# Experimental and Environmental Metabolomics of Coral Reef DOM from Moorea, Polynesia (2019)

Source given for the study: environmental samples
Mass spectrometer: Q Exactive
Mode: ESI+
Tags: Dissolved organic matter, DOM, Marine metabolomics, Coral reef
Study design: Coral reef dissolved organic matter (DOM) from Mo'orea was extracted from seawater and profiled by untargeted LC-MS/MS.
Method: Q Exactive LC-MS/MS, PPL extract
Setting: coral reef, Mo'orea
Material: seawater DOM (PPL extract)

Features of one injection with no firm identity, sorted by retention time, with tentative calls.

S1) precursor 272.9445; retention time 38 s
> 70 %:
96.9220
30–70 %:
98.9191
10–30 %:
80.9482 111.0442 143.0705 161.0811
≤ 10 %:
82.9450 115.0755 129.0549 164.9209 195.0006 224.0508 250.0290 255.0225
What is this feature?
Reads as inorganic or metal-containing ion. A better scan would help confirm this.

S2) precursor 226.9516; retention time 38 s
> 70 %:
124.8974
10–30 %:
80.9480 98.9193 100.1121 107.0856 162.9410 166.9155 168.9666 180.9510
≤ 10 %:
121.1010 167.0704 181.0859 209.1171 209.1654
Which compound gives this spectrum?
Reads as salt cluster ion (C3H3O6Na4+). A better scan would help confirm this.

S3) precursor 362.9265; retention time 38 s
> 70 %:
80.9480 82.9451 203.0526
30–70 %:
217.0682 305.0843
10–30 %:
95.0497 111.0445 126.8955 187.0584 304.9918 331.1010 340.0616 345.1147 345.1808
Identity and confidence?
Reads as inorganic or metal-containing ion. A better scan would help confirm this.
